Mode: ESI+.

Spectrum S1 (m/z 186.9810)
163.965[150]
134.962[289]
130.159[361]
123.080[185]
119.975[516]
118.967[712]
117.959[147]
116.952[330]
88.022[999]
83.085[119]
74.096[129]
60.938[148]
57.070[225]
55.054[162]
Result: Reads as inorganic or metal-containing ion. Estimated probability 0.80. tR 7.8 min.

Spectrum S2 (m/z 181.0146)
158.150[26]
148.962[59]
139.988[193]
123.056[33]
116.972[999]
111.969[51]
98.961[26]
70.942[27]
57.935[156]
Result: Reads as inorganic or metal-containing ion. Estimated probability 0.80. tR 7.8 min.

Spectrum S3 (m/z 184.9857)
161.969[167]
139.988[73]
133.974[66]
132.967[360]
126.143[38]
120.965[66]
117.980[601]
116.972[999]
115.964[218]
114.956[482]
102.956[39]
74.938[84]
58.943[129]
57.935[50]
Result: Reads as inorganic or metal-containing ion. Estimated probability 0.80. tR 7.8 min.

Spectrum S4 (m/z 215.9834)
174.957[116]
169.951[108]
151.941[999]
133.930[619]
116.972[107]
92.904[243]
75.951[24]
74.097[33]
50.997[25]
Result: Reads as inorganic or metal-containing ion. Estimated probability 0.80. tR 7.8 min.

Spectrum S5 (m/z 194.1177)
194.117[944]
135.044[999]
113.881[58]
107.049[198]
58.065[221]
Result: Tentatively (4-carboxyphenyl)methyl-trimethylazanium, C[N+](C)(C)Cc1ccc(C(=O)O)cc1 (C11H16NO2, [M]+). Estimated probability 0.58. tR 7.8 min.
Annotated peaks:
  m/z 194.117 C11H16NO2+ (precursor)
  m/z 135.044 C8H7O2+
  m/z 107.049 C7H7O+
  m/z 58.065 C3H8N+
Structure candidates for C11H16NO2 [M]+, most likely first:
  (4-carboxyphenyl)methyl-trimethylazanium, C[N+](C)(C)Cc1ccc(C(=O)O)cc1: 0.58
  (3-carboxyphenyl)methyl-trimethylazanium, C[N+](C)(C)Cc1cccc(C(=O)O)c1: 0.06
  something else: 0.36

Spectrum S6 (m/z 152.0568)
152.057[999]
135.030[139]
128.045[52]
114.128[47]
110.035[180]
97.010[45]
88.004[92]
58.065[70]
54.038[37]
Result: Composition C5H6N5O+; not identified further. tR 7.8 min.

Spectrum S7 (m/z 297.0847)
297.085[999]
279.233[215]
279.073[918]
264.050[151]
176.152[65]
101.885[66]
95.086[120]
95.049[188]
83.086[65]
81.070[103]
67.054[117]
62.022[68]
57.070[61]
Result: Tentatively Flunixin, Cc1c(Nc2ncccc2C(=O)O)cccc1C(F)(F)F (C14H11F3N2O2, [M+H]+). Class: Benzene and substituted derivatives. Estimated probability 0.59. tR 7.8 min.
Annotated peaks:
  m/z 297.085 C14H12F3N2O2+ (precursor)
  m/z 279.073 C14H10F3N2O+
  m/z 264.050 C13H7F3N2O+•
  m/z 95.086 C7H11+
  m/z 95.049 C6H7O+
  m/z 83.086 C6H11+
  m/z 81.070 C6H9+
  m/z 67.054 C5H7+
  m/z 57.070 C4H9+
Structure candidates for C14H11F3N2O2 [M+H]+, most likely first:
  Flunixin, Cc1c(Nc2ncccc2C(=O)O)cccc1C(F)(F)F: 0.59
  Cc1ccc(C(F)(F)F)cc1Nc1ncccc1C(=O)O: 0.04
  something else: 0.37

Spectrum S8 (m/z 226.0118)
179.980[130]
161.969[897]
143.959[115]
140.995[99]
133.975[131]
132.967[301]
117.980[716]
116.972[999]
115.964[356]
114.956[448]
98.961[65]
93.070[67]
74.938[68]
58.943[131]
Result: Reads as inorganic or metal-containing ion. Estimated probability 0.80. tR 7.8 min.

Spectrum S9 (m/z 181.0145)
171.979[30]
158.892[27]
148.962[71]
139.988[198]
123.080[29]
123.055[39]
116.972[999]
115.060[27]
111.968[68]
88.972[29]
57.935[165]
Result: Reads as inorganic or metal-containing ion. Estimated probability 0.80. tR 7.8 min.

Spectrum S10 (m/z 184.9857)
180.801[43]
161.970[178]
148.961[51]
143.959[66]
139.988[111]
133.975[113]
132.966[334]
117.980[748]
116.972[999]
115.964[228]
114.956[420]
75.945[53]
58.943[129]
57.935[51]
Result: Reads as inorganic or metal-containing ion. Estimated probability 0.80. tR 7.9 min.

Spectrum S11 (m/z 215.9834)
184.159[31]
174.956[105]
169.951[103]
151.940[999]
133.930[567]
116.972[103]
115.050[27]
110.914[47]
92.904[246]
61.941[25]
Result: Reads as inorganic or metal-containing ion. Estimated probability 0.80. tR 7.9 min.

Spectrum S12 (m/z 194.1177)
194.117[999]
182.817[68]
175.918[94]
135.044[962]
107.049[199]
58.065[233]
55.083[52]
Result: Tentatively (4-carboxyphenyl)methyl-trimethylazanium, C[N+](C)(C)Cc1ccc(C(=O)O)cc1 (C11H16NO2, [M]+). Estimated probability 0.57. tR 7.9 min.
Annotated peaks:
  m/z 194.117 C11H16NO2+ (precursor)
  m/z 135.044 C8H7O2+
  m/z 107.049 C7H7O+
  m/z 58.065 C3H8N+
Structure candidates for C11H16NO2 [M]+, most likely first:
  (4-carboxyphenyl)methyl-trimethylazanium, C[N+](C)(C)Cc1ccc(C(=O)O)cc1: 0.57
  (3-carboxyphenyl)methyl-trimethylazanium, C[N+](C)(C)Cc1cccc(C(=O)O)c1: 0.06
  something else: 0.37

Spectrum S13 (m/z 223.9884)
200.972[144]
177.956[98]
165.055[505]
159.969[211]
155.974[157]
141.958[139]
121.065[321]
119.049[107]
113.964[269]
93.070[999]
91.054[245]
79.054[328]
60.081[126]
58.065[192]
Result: No formula scored well. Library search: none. tR 7.9 min.

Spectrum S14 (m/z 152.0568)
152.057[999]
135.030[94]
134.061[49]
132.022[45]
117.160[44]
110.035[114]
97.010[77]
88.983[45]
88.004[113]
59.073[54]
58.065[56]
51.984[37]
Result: Composition C5H6N5O+; not identified further. tR 7.9 min.

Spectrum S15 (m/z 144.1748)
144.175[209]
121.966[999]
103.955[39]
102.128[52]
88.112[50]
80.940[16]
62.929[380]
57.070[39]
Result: Tentative composition C9H22N+. Some main peaks are unassigned, so the spectrum may be mixed. tR 7.9 min.

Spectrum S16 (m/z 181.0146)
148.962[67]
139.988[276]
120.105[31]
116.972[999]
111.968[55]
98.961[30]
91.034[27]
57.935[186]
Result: Reads as inorganic or metal-containing ion. Estimated probability 0.80. tR 7.9 min.

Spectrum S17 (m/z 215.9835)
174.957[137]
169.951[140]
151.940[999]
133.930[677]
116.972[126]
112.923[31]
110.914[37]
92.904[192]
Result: Reads as inorganic or metal-containing ion. Estimated probability 0.80. tR 7.9 min.

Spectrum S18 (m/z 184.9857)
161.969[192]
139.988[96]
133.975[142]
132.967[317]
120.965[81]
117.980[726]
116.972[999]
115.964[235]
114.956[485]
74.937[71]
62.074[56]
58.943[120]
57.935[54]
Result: Reads as inorganic or metal-containing ion. Estimated probability 0.80. tR 7.9 min.

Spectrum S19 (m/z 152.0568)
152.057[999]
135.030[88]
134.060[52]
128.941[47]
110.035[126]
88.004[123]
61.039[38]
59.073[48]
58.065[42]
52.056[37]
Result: Composition C5H6N5O+; not identified further. tR 8.0 min.

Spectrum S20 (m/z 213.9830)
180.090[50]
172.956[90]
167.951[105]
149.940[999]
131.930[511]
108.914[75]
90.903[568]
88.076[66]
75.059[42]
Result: Reads as inorganic or metal-containing ion. Estimated probability 0.80. tR 8.0 min.

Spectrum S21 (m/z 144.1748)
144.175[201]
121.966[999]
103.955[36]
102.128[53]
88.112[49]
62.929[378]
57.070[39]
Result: Tentative composition C9H22N+. Some main peaks are unassigned, so the spectrum may be mixed. tR 8.0 min.

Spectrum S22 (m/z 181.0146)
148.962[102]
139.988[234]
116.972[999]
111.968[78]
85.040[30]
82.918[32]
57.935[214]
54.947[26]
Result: Reads as inorganic or metal-containing ion. Estimated probability 0.80. tR 8.0 min.

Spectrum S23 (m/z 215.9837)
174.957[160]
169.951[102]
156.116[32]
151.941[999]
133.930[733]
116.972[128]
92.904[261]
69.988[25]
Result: Reads as inorganic or metal-containing ion. Estimated probability 0.80. tR 8.0 min.

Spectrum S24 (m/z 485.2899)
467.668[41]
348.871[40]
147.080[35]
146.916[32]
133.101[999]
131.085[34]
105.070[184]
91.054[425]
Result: [M+H]+ of C29H40O6, probably CCCc1ccc(C2OC(C(O)CO)C3OC(c4ccc(CCC)cc4)OC(CCC)C3O2)cc1. Estimated probability 0.87. tR 8.0 min.
Annotated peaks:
  m/z 133.101 C10H13+
  m/z 105.070 C8H9+
  m/z 91.054 C7H7+ benzyl/tropylium
Structure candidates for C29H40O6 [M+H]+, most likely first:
  CCCc1ccc(C2OC(C(O)CO)C3OC(c4ccc(CCC)cc4)OC(CCC)C3O2)cc1: 0.87
  something else: 0.13

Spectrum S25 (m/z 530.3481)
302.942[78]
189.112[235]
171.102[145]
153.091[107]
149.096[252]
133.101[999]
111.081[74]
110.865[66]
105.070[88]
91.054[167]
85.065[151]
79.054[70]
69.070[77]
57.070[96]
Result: Ion C31H48NO6+, likely [M+NH4]+ of C31H44O6; structure open. Class: Benzene and substituted derivatives. Estimated probability 0.88. tR 8.0 min.
Annotated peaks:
  m/z 189.112 C9H17O4+
  m/z 171.102 C9H15O3+
  m/z 153.091 C9H13O2+
  m/z 149.096 C10H13O+
  m/z 133.101 C10H13+
  m/z 111.081 C7H11O+
  m/z 105.070 C8H9+
  m/z 91.054 C7H7+
  m/z 85.065 C5H9O+
  m/z 79.054 C6H7+
  m/z 69.070 C5H9+
  m/z 57.070 C4H9+

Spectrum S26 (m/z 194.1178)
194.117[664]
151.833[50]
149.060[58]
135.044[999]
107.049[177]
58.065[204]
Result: Tentatively (4-carboxyphenyl)methyl-trimethylazanium, C[N+](C)(C)Cc1ccc(C(=O)O)cc1 (C11H16NO2, [M]+). Estimated probability 0.58. tR 8.0 min.
Annotated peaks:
  m/z 194.117 C11H16NO2+ (precursor)
  m/z 149.060 C9H9O2+
  m/z 135.044 C8H7O2+
  m/z 107.049 C7H7O+
  m/z 58.065 C3H8N+
Structure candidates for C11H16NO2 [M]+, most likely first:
  (4-carboxyphenyl)methyl-trimethylazanium, C[N+](C)(C)Cc1ccc(C(=O)O)cc1: 0.58
  (3-carboxyphenyl)methyl-trimethylazanium, C[N+](C)(C)Cc1cccc(C(=O)O)c1: 0.06
  something else: 0.36

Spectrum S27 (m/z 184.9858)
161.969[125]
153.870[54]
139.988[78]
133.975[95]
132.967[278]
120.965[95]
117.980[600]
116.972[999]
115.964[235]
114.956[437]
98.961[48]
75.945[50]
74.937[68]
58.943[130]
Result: Reads as inorganic or metal-containing ion. Estimated probability 0.80. tR 8.0 min.

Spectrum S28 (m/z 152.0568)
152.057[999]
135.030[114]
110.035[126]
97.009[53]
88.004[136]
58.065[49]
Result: Composition C5H6N5O+; not identified further. Estimated probability 0.97. tR 8.0 min.
Annotated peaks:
  m/z 152.057 C5H6N5O+ (precursor)
  m/z 135.030 C5H3N4O+
  m/z 110.035 C4H4N3O+

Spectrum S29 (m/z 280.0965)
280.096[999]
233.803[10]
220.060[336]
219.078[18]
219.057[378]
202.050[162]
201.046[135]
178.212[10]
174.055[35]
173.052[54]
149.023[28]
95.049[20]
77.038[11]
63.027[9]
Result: Probably not a sample metabolite as such: calcium adduct ion, CaC11H18N3O3+. Estimated probability 0.67. tR 8.0 min.

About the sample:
Species: Mus musculus
Acquired on: Q Exactive
Sample: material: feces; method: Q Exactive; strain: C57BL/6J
Dataset: Hyperglycemic Gut Antibiotic Resilience
Keywords: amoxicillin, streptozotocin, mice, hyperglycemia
